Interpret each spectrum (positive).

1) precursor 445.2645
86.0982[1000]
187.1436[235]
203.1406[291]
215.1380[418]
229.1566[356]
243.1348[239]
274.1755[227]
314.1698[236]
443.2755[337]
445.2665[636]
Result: Best ion formula, uncertain: C20H37N4O7+. A better scan would help confirm this. Eluted at 2.7 min.

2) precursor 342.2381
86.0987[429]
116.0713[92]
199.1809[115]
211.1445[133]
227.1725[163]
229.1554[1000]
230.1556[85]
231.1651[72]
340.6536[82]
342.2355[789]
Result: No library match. Formula: undetermined. Small ions: 116.0713 C5H10NO2+. Eluted at 2.7 min.

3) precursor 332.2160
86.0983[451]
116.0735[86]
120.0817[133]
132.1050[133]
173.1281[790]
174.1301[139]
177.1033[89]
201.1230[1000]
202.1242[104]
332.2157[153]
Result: Best ion formula, uncertain: C15H30N3O5+. A better scan would help confirm this. Eluted at 2.7 min.

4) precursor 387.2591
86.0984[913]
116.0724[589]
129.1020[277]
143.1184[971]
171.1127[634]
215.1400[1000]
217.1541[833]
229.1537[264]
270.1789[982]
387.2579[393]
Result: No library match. Formula: undetermined. Small ions: 143.1184 C7H15N2O+. Eluted at 2.7 min.

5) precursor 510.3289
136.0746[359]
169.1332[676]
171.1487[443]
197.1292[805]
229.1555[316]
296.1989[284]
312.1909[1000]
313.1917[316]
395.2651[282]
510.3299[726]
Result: Peaks explained: 395.2651 C20H35N4O4+, 296.1989 C15H26N3O3+, 229.1555 C11H21N2O3+, 197.1292 C10H17N2O2+. The ion is C25H44N5O6+. Eluted at 2.8 min.

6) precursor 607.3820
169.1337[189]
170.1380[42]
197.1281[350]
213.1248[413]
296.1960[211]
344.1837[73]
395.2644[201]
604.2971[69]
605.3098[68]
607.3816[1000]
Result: Fragments: 213.1248 C10H17N2O3+, 169.1337 C9H17N2O+. [M+H]+ of C30H50N6O7; a weak lead is CC(C)C(NC(=O)C1CCCN1)C(=O)NC(C(=O)NC(C(=O)N1CCCC1C(=O)N1CCCC1C(=O)O)C(C)C)C(C)C or something close to it. Likely class: Polypeptides. Eluted at 2.8 min.
Possible structures for C30H50N6O7 [M+H]+ (probability): CC(C)C(NC(=O)C1CCCN1)C(=O)NC(C(=O)NC(C(=O)N1CCCC1C(=O)N1CCCC1C(=O)O)C(C)C)C(C)C (60%); CC(C)C(N)C(=O)N1CCCC1C(=O)NC(C(=O)NC(C(=O)N1CCCC1C(=O)N1CCCC1C(=O)O)C(C)C)C(C)C (in silico) (4%); none of these (36%)

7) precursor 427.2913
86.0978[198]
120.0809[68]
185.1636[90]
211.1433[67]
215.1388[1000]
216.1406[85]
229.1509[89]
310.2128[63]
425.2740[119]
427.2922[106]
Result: Likely formula C21H38N4O5 ([M+H]+, ion C21H39N4O5+). Likely class: Polypeptides. A better scan would help confirm this. Eluted at 2.8 min.
Possible structures for C21H38N4O5 [M+H]+ (probability): CC(C)CC(NC(=O)C(N)C(C)C)C(=O)N1CCCC1C(=O)NC(C(=O)O)C(C)C (8%); CCC(C)C(NC(=O)C(N)C(C)C)C(=O)N1CCCC1C(=O)NC(C(=O)O)C(C)C (in silico) (4%); CC(C)CC(N)C(=O)NC(C(=O)N1CCCC1C(=O)NC(C(=O)O)C(C)C)C(C)C (in silico) (4%); none of these (84%)

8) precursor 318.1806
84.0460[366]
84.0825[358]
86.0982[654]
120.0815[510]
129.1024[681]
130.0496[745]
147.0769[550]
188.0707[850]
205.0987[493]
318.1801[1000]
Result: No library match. Formula candidates: C17H24N3O3+ (63% of fragment height). Top candidate: [M+H]+ of C17H23N3O3. Small ions: 147.0769 C5H11N2O3+, 130.0496 C5H8NO3+, 120.0815 C8H10N+. Eluted at 2.8 min.

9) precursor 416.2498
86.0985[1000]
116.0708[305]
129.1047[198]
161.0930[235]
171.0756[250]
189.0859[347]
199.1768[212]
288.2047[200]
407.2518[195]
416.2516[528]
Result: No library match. Formula: undetermined. Small ions: 161.0930 C6H13N2O3+, 116.0708 C5H10NO2+. Eluted at 2.9 min.

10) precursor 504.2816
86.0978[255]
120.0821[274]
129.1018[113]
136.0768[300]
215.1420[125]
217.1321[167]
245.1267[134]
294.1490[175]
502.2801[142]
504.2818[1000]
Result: Best ion formula, uncertain: C25H38N5O6+. Eluted at 2.9 min.

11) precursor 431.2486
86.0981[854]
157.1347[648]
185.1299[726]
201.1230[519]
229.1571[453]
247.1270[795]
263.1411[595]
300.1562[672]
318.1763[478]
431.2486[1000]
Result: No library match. Formula: undetermined. Small ions: 157.1347 C8H17N2O+. Eluted at 2.9 min.

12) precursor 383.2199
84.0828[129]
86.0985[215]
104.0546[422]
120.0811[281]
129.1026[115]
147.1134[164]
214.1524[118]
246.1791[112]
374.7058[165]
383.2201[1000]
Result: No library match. Formula: undetermined. Small ions: 147.1134 C6H15N2O2+, 120.0811 C8H10N+. Eluted at 2.9 min.

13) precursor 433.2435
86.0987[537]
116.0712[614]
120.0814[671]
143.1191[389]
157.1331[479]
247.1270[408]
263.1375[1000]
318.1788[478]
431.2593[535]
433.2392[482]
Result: Best ion formula, uncertain: C22H33N4O5+. Eluted at 2.9 min.

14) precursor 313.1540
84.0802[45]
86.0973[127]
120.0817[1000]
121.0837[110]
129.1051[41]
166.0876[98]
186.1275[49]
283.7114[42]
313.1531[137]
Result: [M+H]+ of C18H20N2O3; a weak lead is Phe-Phe, NC(Cc1ccccc1)C(=O)NC(Cc1ccccc1)C(=O)O or something close to it. A better scan would help confirm this. Eluted at 2.9 min.
Possible structures for C18H20N2O3 [M+H]+ (probability): Phe-Phe, NC(Cc1ccccc1)C(=O)NC(Cc1ccccc1)C(=O)O (52%); none of these (48%)

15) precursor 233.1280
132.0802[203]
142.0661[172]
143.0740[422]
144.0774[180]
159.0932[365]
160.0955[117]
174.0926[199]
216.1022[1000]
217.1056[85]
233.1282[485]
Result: Tentatively Tryptophan ethyl ester, CCOC(=O)C(N)Cc1c[nH]c2ccccc12 (C13H16N2O2, [M+H]+). Likely class: Carboxylic acids and derivatives. A better scan would help confirm this. Eluted at 2.9 min.
Possible structures for C13H16N2O2 [M+H]+ (probability): Tryptophan ethyl ester, CCOC(=O)C(N)Cc1c[nH]c2ccccc12 (61%); none of these (39%)

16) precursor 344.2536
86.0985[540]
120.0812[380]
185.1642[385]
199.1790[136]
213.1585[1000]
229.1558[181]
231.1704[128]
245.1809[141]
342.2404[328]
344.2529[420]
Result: The ion is C17H34N3O4+. A better scan would help confirm this. Eluted at 3.0 min.

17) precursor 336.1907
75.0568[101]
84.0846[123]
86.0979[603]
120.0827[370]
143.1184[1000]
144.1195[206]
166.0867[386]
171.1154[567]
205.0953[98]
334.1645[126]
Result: The ion is C17H26N3O4+. A better scan would help confirm this. Eluted at 3.0 min.

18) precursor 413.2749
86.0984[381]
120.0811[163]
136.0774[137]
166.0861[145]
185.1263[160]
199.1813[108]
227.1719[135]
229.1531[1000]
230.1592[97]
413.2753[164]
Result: Fragment formulas: 199.1813 C11H23N2O+, 166.0861 C9H12NO2+, 120.0811 C8H10N+. Likely formula C20H36N4O5 ([M+H]+, ion C20H37N4O5+). Eluted at 3.0 min.

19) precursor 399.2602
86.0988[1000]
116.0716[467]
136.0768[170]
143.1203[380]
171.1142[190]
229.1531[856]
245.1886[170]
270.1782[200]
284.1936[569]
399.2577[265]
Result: The ion is C19H35N4O5+. A better scan would help confirm this. Eluted at 3.0 min.

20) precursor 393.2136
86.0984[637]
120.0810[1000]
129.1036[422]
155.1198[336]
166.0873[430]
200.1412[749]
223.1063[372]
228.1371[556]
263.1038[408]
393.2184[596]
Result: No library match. Formula: undetermined. Small ions: 129.1036 C6H13N2O+, 120.0810 C8H10N+. Eluted at 3.1 min.

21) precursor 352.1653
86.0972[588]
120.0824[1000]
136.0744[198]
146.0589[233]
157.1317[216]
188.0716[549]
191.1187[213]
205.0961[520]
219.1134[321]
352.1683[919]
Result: The ion is C20H22N3O3+. Eluted at 3.1 min.

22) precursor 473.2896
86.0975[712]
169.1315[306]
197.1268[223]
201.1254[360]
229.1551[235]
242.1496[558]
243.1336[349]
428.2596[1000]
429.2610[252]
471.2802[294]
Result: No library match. Formula: undetermined. Small ions: 86.0975 C5H12N+. Eluted at 3.1 min.

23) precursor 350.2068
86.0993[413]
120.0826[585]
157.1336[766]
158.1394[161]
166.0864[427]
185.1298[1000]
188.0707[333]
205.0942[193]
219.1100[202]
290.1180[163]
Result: Likely formula C18H27N3O4 ([M+H]+, ion C18H28N3O4+). A better scan would help confirm this. Eluted at 3.1 min.
Possible structures for C18H27N3O4 [M+H]+ (probability): Leu-Ala-Phe, CC(C)CC(N)C(=O)NC(C)C(=O)NC(Cc1ccccc1)C(=O)O (19%); Ala-Leu-Phe, CC(C)CC(NC(=O)C(C)N)C(=O)NC(Cc1ccccc1)C(=O)O (13%); Ala-Phe-Leu, CC(C)CC(NC(=O)C(Cc1ccccc1)NC(=O)C(C)N)C(=O)O (4%); Ile-Ala-Phe, CCC(C)C(N)C(=O)NC(C)C(=O)NC(Cc1ccccc1)C(=O)O (3%); Ala-Ile-Phe, CCC(C)C(NC(=O)C(C)N)C(=O)NC(Cc1ccccc1)C(=O)O (3%); none of these (58%)

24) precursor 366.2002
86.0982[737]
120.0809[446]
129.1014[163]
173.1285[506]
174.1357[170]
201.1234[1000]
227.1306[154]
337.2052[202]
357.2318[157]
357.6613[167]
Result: Best ion formula, uncertain: C18H28N3O5+. A better scan would help confirm this. Eluted at 3.1 min.

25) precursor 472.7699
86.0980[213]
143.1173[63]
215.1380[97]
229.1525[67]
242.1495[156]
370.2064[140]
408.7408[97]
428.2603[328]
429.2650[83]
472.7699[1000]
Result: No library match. Formula: undetermined. Eluted at 3.1 min.

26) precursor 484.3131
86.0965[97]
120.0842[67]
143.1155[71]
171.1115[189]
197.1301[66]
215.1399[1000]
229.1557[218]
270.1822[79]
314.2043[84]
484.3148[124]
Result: Best ion formula, uncertain: C23H42N5O6+. Eluted at 3.1 min.
Possible structures for C23H41N5O6 [M+H]+ (probability): CCC(C)C(NC(=O)CN)C(=O)NC(C(=O)N1CCCC1C(=O)NC(C(=O)O)C(C)C)C(C)C (in silico) (4%); CC(N)C(=O)NC(C(=O)NC(C(=O)N1CCCC1C(=O)NC(C(=O)O)C(C)C)C(C)C)C(C)C (in silico) (3%); CCC(C)C(NC(=O)C(CCCCN)NC=O)C(=O)N1CCCC1C(=O)NC(C(=O)O)C(C)C (in silico) (3%); none of these (90%)

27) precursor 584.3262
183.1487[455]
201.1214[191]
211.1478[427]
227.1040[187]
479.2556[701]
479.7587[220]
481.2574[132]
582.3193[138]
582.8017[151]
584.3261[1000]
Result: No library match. Formula: undetermined. Eluted at 3.2 min.

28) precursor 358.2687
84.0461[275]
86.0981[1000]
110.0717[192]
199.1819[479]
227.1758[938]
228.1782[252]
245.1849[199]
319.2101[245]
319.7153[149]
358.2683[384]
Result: The ion is C18H36N3O4+. A better scan would help confirm this. Eluted at 3.2 min.

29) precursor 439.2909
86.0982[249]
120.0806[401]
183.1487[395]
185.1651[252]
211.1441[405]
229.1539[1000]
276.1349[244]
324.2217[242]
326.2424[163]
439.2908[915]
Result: Fragment formulas: 211.1441 C11H19N2O2+, 185.1651 C10H21N2O+, 120.0806 C8H10N+. Best ion formula, uncertain: C22H39N4O5+. Eluted at 3.2 min.

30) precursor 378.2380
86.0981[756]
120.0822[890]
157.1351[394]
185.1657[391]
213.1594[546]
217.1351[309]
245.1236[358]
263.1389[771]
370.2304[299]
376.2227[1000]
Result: Fragment formulas: 263.1389 C14H19N2O3+, 217.1351 C13H17N2O+, 185.1657 C10H21N2O+, 157.1351 C8H17N2O+, 120.0822 C8H10N+. Best ion formula, uncertain: C20H32N3O4+. Eluted at 3.2 min.

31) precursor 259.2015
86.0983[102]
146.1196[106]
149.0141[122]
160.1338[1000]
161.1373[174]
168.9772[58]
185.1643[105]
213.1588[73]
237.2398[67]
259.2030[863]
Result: Likely formula C13H26N2O3 ([M+H]+, ion C13H27N2O3+). Likely class: Carboxylic acids and derivatives. A better scan would help confirm this. Eluted at 3.2 min.
Possible structures for C13H26N2O3 [M+H]+ (probability): Leu-leu-ome, COC(=O)C(CC(C)C)NC(=O)C(N)CC(C)C (14%); CCC(C)C(NC(=O)C(N)CC(C)C)C(=O)OC (in silico) (4%); methyl 2-(3-isopentylureido)-3-methylpentanoate, CCC(C)C(NC(=O)NCCC(C)C)C(=O)OC (3%); none of these (79%)

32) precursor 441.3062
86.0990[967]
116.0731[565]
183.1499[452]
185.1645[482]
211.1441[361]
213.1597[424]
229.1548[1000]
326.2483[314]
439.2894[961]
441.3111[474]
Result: Best ion formula, uncertain: C22H41N4O5+. A better scan would help confirm this. Eluted at 3.3 min.

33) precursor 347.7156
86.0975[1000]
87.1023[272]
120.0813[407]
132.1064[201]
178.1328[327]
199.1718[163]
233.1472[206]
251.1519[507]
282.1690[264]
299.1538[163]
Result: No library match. Formula: undetermined. Small ions: 120.0813 C8H10N+, 86.0975 C5H12N+. Eluted at 3.3 min.

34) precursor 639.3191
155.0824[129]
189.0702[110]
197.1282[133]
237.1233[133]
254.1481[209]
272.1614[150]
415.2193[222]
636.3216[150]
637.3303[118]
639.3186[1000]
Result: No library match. Formula: undetermined. Small ions: 155.0824 C7H11N2O2+. Eluted at 3.3 min.

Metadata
Species: Mus musculus
MS platform: maXis
Extract: ethanol-water (9:1)
Antibiotics: none
Method: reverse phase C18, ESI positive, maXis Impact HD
Treatment: high-fat diet
Genotype: Iga knockout
Material: feces
Time: 11 months
Health: SI, NASH, obese, no IgA
Strain: C57Bl/6
Title: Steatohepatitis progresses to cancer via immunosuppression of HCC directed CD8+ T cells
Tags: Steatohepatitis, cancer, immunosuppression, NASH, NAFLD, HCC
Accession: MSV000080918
